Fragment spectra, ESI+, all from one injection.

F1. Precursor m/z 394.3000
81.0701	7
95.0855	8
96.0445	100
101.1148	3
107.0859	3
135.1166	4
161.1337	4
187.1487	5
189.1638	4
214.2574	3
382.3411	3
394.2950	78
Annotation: Fragments with one fitting formula: 96.0445 C5H6NO+, 95.0855 C7H11+, 81.0701 C6H9+. It comes off at 5.9 min.

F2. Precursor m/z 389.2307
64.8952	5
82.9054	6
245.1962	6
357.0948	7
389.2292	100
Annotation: Ion formula probably C21H34NaO5+. A better scan would help confirm this. It comes off at 2.8 min.

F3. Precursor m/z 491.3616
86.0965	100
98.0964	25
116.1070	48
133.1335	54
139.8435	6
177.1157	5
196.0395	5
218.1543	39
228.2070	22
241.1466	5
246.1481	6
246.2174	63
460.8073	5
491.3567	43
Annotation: Fragments with one fitting formula: 133.1335 C6H17N2O+, 116.1070 C6H14NO+, 98.0964 C6H12N+, 86.0965 C5H12N+. Commonly read as 86.0965 (leucine or isoleucine immonium), though other structures fit. It comes off at 4.0 min.

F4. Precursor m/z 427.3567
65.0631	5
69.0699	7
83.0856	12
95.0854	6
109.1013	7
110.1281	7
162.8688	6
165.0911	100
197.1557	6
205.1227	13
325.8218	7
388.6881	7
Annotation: C29H47O2+; most likely C29H46O2 as [M+H]+. No structure assigned. Class: Prenol lipids. It comes off at 8.7 min.
Structure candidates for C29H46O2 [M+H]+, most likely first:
- CC(C)=CCCC(C)=CCCC(C)CCCC1(C)CCc2c(C)c(O)c(C)c(C)c2O1: 48%
- none of these: 52%
Peak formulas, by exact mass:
- m/z 205.1227 C13H17O2+
- m/z 165.0911 C10H13O2+
- m/z 109.1013 C8H13+
- m/z 95.0854 C7H11+
- m/z 83.0856 C6H11+
- m/z 69.0699 C5H9+

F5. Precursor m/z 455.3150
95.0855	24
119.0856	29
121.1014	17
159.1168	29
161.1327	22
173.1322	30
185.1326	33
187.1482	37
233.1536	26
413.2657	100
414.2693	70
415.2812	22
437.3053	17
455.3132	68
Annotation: The ion is C29H43O4+. A better scan would help confirm this. It comes off at 5.2 min.
Peak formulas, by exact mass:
- m/z 455.3132 C29H43O4+ precursor
- m/z 437.3053 C29H41O3+
- m/z 233.1536 C15H21O2+
- m/z 187.1482 C14H19+
- m/z 185.1326 C14H17+
- m/z 173.1322 C13H17+
- m/z 161.1327 C12H17+
- m/z 159.1168 C12H15+
- m/z 121.1014 C9H13+
- m/z 119.0856 C9H11+
- m/z 95.0855 C7H11+

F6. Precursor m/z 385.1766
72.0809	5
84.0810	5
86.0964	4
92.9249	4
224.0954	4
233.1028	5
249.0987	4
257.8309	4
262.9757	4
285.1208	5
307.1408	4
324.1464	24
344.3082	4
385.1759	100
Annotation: Ion formula probably C21H25N2O5+. A better scan would help confirm this. It comes off at 2.2 min.
Peak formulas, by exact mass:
- m/z 385.1759 C21H25N2O5+ precursor
- m/z 324.1464 C19H20N2O3+•
- m/z 307.1408 C16H21NO5+•
- m/z 249.0987 C13H15NO4+•
- m/z 224.0954 C14H12N2O+•
- m/z 86.0964 C5H12N+
- m/z 84.0810 C5H10N+
- m/z 72.0809 C4H10N+

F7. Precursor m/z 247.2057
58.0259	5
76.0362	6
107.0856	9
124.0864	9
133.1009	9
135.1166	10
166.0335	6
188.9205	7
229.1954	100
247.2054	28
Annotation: C17H27O+; most likely C17H26O as [M+H]+. No structure assigned. It comes off at 7.1 min.
Structure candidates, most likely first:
- Acetylcedrene, CC(=O)C1=C(C)C2CC3(C1)C(C)CCC3C2(C)C as [M+H]+: 19%
- CC1(CO)CCCC2(C)C3CC(=O)CCC3CCC12 as [M+H-H2O]+: 3%
- none of these: 78%
Peak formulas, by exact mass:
- m/z 247.2054 C17H27O+ precursor
- m/z 229.1954 C17H25+
- m/z 135.1166 C10H15+
- m/z 133.1009 C10H13+
- m/z 107.0856 C8H11+

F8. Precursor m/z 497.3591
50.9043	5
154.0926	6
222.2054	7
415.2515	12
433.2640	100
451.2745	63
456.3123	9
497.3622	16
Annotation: Ion formula probably C30H50NaO4+. A better scan would help confirm this. Much of the strong signal is not assigned to this ion. It comes off at 6.7 min.

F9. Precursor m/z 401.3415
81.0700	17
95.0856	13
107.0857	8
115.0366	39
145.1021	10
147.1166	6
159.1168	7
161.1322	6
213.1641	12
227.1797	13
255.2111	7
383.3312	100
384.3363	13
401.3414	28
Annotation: Ion formula probably C27H45O2+. Class: Steroids and steroid derivatives. It comes off at 6.0 min.
Structure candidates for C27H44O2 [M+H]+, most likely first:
- 27alpha-Hydroxy-8-dehydrocholesterol, CC(CO)CCCC(C)C1CCC2C3=C(CCC21C)C1(C)CCC(O)CC1=CC3: 14%
- cholesta-5,7-dien-3beta,25-diol, CC(CCCC(C)(C)O)C1CCC2C3=CC=C4CC(O)CCC4(C)C3CCC21C: 7%
- cholesta-5,7-dien-3beta,24S-diol, CC(C)C(O)CCC(C)C1CCC2C3=CC=C4CC(O)CCC4(C)C3CCC21C: 5%
- none of these: 74%
Peak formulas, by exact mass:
- m/z 401.3414 C27H45O2+ precursor
- m/z 383.3312 C27H43O+
- m/z 255.2111 C19H27+
- m/z 227.1797 C17H23+
- m/z 213.1641 C16H21+
- m/z 161.1322 C12H17+
- m/z 159.1168 C12H15+
- m/z 147.1166 C11H15+
- m/z 145.1021 C11H13+
- m/z 107.0857 C8H11+
- m/z 95.0856 C7H11+
- m/z 81.0700 C6H9+

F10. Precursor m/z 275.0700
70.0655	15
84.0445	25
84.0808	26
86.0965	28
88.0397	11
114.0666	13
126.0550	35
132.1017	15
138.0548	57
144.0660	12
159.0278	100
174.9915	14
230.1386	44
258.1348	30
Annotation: Fragments with one fitting formula: 144.0660 C6H10NO3+, 138.0548 C7H8NO2+, 132.1017 C6H14NO2+, 126.0550 C6H8NO2+, 88.0397 C3H6NO2+, 86.0965 C5H12N+, 84.0808 C5H10N+, 84.0445 C4H6NO+, 70.0655 C4H8N+. Commonly read as 86.0965 (leucine or isoleucine immonium), 84.0808 (lysine or pipecolate immonium), 84.0445 (glutamate or glutamine fragment), though other structures fit. It comes off at 0.4 min.

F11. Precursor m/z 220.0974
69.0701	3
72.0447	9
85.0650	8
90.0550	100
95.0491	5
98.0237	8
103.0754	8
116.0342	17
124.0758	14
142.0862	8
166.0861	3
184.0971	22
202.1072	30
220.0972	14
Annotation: Ion formula probably C12H14NO3+. It comes off at 0.5 min.
Peak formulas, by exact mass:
- m/z 220.0972 C12H14NO3+ precursor
- m/z 124.0758 C7H10NO+
- m/z 116.0342 C4H6NO3+
- m/z 98.0237 C4H4NO2+
- m/z 95.0491 C6H7O+
- m/z 90.0550 C3H8NO2+
- m/z 85.0650 C5H9O+
- m/z 72.0447 C3H6NO+

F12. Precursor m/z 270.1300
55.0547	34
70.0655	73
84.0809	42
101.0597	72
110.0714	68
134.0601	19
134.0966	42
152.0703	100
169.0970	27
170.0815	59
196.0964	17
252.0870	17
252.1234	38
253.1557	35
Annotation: Fragments with one fitting formula: 134.0966 C9H12N+, 101.0597 C5H9O2+, 84.0809 C5H10N+, 70.0655 C4H8N+, 55.0547 C4H7+. Commonly read as 84.0809 (lysine or pipecolate immonium), 70.0655 (proline immonium), though other structures fit. It comes off at 0.4 min.

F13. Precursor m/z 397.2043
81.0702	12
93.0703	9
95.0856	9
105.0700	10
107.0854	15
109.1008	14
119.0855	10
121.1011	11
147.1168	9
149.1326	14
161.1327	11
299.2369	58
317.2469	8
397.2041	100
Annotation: Precursor loses SO3 to 317.2469. Fragments with one fitting formula: 161.1327 C12H17+, 149.1326 C11H17+, 147.1168 C11H15+, 121.1011 C9H13+, 119.0855 C9H11+, 109.1008 C8H13+, 107.0854 C8H11+, 105.0700 C8H9+, 95.0856 C7H11+, 93.0703 C7H9+, 81.0702 C6H9+. It comes off at 4.0 min.

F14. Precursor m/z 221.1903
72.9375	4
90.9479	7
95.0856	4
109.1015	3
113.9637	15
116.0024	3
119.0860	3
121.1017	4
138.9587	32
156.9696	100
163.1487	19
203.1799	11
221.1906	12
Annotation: C15H25O+; most likely C15H24O as [M+H]+. No structure assigned. Much of the strong signal is not assigned to this ion. It comes off at 7.1 min.

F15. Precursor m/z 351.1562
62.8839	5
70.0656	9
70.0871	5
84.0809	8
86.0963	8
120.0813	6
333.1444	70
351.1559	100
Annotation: Tentative formulas, best first: C17H23N2O6+ 0.24. Fragments with one fitting formula: 120.0813 C8H10N+, 86.0963 C5H12N+, 84.0809 C5H10N+, 70.0656 C4H8N+. It comes off at 0.6 min.

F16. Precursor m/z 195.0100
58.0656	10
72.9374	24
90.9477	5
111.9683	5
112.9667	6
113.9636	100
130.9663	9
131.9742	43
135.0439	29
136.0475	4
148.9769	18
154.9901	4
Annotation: Likely inorganic or metal-containing ion. It comes off at 8.5 min.

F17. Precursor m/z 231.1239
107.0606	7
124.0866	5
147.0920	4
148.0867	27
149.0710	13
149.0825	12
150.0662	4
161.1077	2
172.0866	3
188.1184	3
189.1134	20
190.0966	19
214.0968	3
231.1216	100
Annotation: Precursor loses NH3 to 214.0968, C2H2O to 189.1134, HNCO to 188.1184. Fragments with one fitting formula: 172.0866 C10H10N3+, 161.1077 C10H13N2+, 149.0825 C7H9N4+, 148.0867 C8H10N3+, 147.0920 C9H11N2+, 124.0866 C6H10N3+, 107.0606 C6H7N2+. It comes off at 11.8 min.

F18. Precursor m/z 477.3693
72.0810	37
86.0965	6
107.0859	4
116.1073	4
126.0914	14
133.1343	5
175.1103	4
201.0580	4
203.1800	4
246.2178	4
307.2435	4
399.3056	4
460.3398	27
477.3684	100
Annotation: C28H49N2O4+; most likely C28H48N2O4 as [M+H]+. No structure assigned. Class: Steroids and steroid derivatives. It comes off at 3.8 min.
Structure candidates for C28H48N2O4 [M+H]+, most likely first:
- CC(CCC(=O)NCCCCN)C1CCC2C3C(=O)C(O)C4CC(O)CCC4(C)C3CCC12C (in silico): 11%
- CC(CCC(=O)NCCCCN)C1CCC2C3C(O)CC4CC(=O)CCC4(C)C3CC(O)C12C (in silico): 5%
- none of these: 84%
Peak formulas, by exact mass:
- m/z 477.3684 C28H49N2O4+ precursor
- m/z 203.1800 C15H23+
- m/z 133.1343 C6H17N2O+
- m/z 126.0914 C7H12NO+
- m/z 116.1073 C6H14NO+
- m/z 107.0859 C8H11+
- m/z 86.0965 C5H12N+
- m/z 72.0810 C4H10N+

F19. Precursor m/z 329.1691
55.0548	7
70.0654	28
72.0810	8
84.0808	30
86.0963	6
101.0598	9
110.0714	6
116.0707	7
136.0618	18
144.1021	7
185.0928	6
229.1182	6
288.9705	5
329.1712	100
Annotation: Fragments with one fitting formula: 144.1021 C7H14NO2+, 136.0618 C5H6N5+, 116.0707 C5H10NO2+, 110.0714 C5H8N3+, 101.0598 C5H9O2+, 86.0963 C5H12N+, 84.0808 C5H10N+, 72.0810 C4H10N+, 70.0654 C4H8N+, 55.0548 C4H7+. Commonly read as 136.0618 (protonated adenine), 110.0714 (histidine immonium), 86.0963 (leucine or isoleucine immonium), though other structures fit. It comes off at 0.4 min.

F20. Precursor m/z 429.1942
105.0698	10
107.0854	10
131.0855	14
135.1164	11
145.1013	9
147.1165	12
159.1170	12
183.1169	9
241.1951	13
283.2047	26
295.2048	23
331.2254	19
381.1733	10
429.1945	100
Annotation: Fragments with one fitting formula: 159.1170 C12H15+, 147.1165 C11H15+, 145.1013 C11H13+, 135.1164 C10H15+, 131.0855 C10H11+, 107.0854 C8H11+, 105.0698 C8H9+. It comes off at 2.8 min.

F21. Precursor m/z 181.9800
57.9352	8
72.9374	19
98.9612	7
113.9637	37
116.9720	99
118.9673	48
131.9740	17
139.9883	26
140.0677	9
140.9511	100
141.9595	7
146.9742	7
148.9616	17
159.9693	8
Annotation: Likely inorganic or metal-containing ion. It comes off at 12.3 min.

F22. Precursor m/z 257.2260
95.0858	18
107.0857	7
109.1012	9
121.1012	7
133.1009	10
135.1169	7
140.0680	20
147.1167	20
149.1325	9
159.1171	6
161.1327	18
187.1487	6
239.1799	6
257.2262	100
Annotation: The ion is C19H29+. It comes off at 5.3 min.
Structure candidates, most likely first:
- Androstane-3,17-diol, CC12CCC3C(CCC4CC(O)CCC43C)C1CCC2O as [M+H-2H2O]+: 30%
- Androstenol, CC12C=CCC1C1CCC3CC(O)CCC3(C)C1CC2 as [M+H-H2O]+: 11%
- CC12CCCC=C1CCC1C2CCC2(C)C(O)CCC12 as [M+H-H2O]+: 9%
- CC12CCCCC1=CCC1C2=CCC2(C)CCCC12 as [M+H]+: 4%
- none of these: 46%
Peak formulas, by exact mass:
- m/z 257.2262 C19H29+ precursor
- m/z 187.1487 C14H19+
- m/z 161.1327 C12H17+
- m/z 159.1171 C12H15+
- m/z 149.1325 C11H17+
- m/z 147.1167 C11H15+
- m/z 135.1169 C10H15+
- m/z 133.1009 C10H13+
- m/z 121.1012 C9H13+
- m/z 109.1012 C8H13+
- m/z 107.0857 C8H11+
- m/z 95.0858 C7H11+

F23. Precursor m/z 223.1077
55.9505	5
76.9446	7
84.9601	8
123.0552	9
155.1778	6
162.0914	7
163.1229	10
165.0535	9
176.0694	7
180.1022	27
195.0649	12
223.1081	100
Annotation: The ion is C11H15N2O3+. A better scan would help confirm this. It comes off at 1.8 min.

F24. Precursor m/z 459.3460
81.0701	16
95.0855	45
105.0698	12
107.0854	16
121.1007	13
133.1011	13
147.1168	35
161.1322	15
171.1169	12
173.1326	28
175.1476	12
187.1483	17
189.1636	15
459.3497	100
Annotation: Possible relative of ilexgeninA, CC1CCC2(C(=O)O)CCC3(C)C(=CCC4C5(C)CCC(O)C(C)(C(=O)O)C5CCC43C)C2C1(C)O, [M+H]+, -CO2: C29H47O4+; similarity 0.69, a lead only. Tentative formulas, best first: C29H47O4+ 0.78. Assuming C29H47O4+: assigned ions: 189.1636 C14H21+, 187.1483 C14H19+, 175.1476 C13H19+, 173.1326 C13H17+, 171.1169 C13H15+, 161.1322 C12H17+, 147.1168 C11H15+, 133.1011 C10H13+, 121.1007 C9H13+, 107.0854 C8H11+, 105.0698 C8H9+, 95.0855 C7H11+, 81.0701 C6H9+. It comes off at 4.6 min.

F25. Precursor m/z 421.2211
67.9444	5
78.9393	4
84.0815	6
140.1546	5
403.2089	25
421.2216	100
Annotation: Tentative formulas, best first: C22H28F3N4O+ 0.33. It comes off at 2.9 min.

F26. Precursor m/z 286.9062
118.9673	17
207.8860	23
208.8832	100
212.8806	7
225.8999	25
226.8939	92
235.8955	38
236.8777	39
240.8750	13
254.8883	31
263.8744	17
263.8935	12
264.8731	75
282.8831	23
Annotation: Likely inorganic or metal-containing ion. It comes off at 11.9 min.

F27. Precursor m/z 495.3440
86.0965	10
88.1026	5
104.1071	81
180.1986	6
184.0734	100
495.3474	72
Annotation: Fragments with one fitting formula: 104.1071 C5H14NO+, 86.0965 C5H12N+. Commonly read as 104.1071 (choline), though other structures fit. It comes off at 6.2 min.

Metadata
Sample origin: Rattus
Acquired on: Q Exactive
Preparation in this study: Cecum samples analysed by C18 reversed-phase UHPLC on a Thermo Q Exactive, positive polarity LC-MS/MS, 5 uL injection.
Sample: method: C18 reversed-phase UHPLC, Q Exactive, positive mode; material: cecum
Data set: SEED - Rat Cecum
